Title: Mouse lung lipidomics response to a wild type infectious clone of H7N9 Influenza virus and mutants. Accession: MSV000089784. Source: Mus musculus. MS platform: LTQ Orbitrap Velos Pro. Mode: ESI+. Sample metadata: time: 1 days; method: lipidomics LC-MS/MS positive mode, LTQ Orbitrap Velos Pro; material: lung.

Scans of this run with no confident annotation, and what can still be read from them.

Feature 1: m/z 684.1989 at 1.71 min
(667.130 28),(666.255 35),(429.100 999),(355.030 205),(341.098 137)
Reads as siloxane background ion. This scan alone may not settle the call. Estimated probability 0.93.

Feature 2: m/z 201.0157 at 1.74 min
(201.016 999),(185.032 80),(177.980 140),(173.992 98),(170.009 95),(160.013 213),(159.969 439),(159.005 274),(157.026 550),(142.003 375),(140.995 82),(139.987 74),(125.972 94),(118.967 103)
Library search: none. No formula scored well. Losses from the precursor: C2H2O to 159.005, CO2 to 157.026, C2H4O2 to 140.995.

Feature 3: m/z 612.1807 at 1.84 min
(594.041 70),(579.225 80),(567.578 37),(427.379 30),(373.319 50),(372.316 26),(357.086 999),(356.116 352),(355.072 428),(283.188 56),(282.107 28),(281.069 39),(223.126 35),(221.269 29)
Reads as siloxane background ion. This scan alone may not settle the call. Estimated probability 0.93.

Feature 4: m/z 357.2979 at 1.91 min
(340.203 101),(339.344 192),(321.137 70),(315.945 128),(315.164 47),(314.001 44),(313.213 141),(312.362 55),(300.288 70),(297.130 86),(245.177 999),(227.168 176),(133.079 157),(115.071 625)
Ion formula probably C21H41O4+. This scan alone may not settle the call. Some main peaks are unassigned, so the spectrum may be mixed.

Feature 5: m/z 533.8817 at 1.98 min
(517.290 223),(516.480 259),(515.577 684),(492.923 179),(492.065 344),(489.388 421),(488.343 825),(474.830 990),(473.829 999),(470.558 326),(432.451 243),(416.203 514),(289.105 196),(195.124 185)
Reads as inorganic or metal-containing ion. This scan alone may not settle the call. Estimated probability 0.78.

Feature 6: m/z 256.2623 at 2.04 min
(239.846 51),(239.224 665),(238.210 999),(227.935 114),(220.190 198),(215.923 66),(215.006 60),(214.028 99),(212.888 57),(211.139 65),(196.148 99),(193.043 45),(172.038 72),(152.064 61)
Ion formula probably C16H34NO+. This scan alone may not settle the call. Some main peaks are unassigned, so the spectrum may be mixed.

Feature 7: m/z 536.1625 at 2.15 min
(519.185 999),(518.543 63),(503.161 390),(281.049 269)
Reads as siloxane background ion. This scan alone may not settle the call. Estimated probability 0.93.

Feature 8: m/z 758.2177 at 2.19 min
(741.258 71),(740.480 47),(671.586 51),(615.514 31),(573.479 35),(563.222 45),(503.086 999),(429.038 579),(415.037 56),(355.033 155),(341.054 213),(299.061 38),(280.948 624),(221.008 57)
Reads as siloxane background ion. This scan alone may not settle the call. Estimated probability 0.93.

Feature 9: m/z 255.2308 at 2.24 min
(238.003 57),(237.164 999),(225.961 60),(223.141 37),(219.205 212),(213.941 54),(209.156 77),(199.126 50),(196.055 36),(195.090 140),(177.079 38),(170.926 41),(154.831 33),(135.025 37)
Ion formula probably C16H31O2+. This scan alone may not settle the call. Some main peaks are unassigned, so the spectrum may be mixed.

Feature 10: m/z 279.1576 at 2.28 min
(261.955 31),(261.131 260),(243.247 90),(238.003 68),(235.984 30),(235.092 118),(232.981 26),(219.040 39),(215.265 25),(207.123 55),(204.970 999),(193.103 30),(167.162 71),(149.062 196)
Ion formula C16H23O4+; adduct and structure open. This scan alone may not settle the call. Some main peaks are unassigned, so the spectrum may be mixed.

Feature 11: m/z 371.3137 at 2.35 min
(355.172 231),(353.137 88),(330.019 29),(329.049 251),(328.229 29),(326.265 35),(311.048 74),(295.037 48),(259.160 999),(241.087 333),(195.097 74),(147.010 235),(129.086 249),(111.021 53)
Ion formula C22H43O4+; adduct and structure open. This scan alone may not settle the call. Some main peaks are unassigned, so the spectrum may be mixed.

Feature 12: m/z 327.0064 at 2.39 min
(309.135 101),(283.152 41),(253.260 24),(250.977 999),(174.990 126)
Ion formula probably C9H19Cl3O4P+. This scan alone may not settle the call.

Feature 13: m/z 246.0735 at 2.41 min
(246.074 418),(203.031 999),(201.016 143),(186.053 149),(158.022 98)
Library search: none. No formula scored well. Losses from the precursor: C2H7N to 201.016, C2H4O2 to 186.053.

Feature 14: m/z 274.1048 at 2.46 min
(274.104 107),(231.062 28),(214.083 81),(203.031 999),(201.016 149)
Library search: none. No formula scored well.

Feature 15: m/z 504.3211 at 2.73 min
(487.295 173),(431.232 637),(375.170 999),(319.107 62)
Ion formula probably C29H47NO4P+. Estimated probability 0.59.
Possible structures for C29H43O4P [M+NH4]+ (probability): CC(C)(C)c1cc2c(c(C(C)(C)C)c1)OP(=O)(O)Oc1c(cc(C(C)(C)C)cc1C(C)(C)C)C2 0.29; something else 0.71
Peak formulas, by exact mass: 319.107 C17H20O4P+; 375.170 C21H28O4P+; 431.232 C25H36O4P+ (loss of C4H11N); 487.295 C29H44O4P+ (loss of NH3)

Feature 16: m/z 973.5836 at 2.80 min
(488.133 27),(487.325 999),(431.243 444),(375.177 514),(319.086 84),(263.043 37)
Ion formula probably C58H87O8P2+. This ion alone may not settle the call.

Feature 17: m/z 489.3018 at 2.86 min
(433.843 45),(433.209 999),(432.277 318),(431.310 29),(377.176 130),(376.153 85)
Ion formula probably C29H44O4P+. What was isolated is the M+2 isotope of that ion.

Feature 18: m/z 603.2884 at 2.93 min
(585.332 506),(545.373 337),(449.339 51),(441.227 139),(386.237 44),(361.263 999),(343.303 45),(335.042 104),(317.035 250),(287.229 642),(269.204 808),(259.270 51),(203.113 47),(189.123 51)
Ion formula probably C29H48O11P+. This scan alone may not settle the call.

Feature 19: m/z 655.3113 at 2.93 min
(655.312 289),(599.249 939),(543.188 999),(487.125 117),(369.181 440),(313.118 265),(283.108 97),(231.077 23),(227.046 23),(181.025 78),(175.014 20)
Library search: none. Formula candidates: C40H44N2NaO5+ (100% of fragment height). Losses from the precursor: C4H8 to 599.249.

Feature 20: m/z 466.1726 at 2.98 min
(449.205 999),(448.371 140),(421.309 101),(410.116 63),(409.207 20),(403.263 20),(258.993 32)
Ion formula probably C19H34NO8P2+. This ion alone may not settle the call. Some main peaks are unassigned, so the spectrum may be mixed.

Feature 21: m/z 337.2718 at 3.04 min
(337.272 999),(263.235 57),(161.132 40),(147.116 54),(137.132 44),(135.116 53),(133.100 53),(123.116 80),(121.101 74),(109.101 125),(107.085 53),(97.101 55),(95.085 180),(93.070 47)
Likely the lipid MG 18:2 (C21H38O4, [M+H-H2O]+). Estimated probability 0.72.
Peak formulas, by exact mass: 93.070 C7H9+; 95.085 C7H11+; 97.101 C7H13+; 107.085 C8H11+; 109.101 C8H13+; 121.101 C9H13+; 123.116 C9H15+; 133.100 C10H13+; 135.116 C10H15+; 137.132 C10H17+; 147.116 C11H15+; 161.132 C12H17+; 263.235 C18H31O+ (loss of C3H6O2); 337.272 C21H37O3+ precursor

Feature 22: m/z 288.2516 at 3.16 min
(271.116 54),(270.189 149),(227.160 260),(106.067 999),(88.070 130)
Ion formula C16H34NO3+; adduct and structure open. This scan alone may not settle the call. Some main peaks are unassigned, so the spectrum may be mixed.

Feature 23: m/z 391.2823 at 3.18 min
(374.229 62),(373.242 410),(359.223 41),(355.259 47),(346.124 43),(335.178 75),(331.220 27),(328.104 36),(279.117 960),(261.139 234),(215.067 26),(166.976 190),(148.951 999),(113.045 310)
Ion formula probably C24H39O4+. This scan alone may not settle the call. Some main peaks are unassigned, so the spectrum may be mixed.

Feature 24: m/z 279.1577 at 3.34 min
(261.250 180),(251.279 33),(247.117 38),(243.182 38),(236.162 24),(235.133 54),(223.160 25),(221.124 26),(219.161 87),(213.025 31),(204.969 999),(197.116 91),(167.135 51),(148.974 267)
Ion formula probably C16H23O4+. This scan alone may not settle the call. Some main peaks are unassigned, so the spectrum may be mixed.

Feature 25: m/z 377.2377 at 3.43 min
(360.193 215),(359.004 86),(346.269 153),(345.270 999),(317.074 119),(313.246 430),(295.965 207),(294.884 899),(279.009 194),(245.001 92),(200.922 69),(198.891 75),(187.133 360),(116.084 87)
Ion formula probably C16H33N4O6+. This scan alone may not settle the call. Some main peaks are unassigned, so the spectrum may be mixed.

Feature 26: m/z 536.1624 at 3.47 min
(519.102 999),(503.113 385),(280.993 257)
Reads as siloxane background ion. This scan alone may not settle the call. Estimated probability 0.93.

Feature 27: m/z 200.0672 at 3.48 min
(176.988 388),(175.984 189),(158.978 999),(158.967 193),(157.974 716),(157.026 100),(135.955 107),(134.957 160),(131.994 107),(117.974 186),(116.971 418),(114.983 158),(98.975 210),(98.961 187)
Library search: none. No formula scored well.

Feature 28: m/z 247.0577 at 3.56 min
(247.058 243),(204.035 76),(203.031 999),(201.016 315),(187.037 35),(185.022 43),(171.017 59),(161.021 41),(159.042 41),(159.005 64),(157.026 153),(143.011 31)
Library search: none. Formula candidates: C7H12N4O4P+ (83% of fragment height). If right, neutral C7H11N4O4P, [M+H]+. If C7H12N4O4P+: main product ions: 203.031 C5H8N4O3P+, 201.016 C5H6N4O3P+. Losses from the precursor: C2H6O to 201.016.

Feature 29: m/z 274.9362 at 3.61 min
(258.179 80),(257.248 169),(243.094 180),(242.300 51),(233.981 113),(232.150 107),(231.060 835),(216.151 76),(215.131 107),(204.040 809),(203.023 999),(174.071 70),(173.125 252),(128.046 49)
Reads as inorganic or metal-containing ion. This scan alone may not settle the call. Estimated probability 0.78.
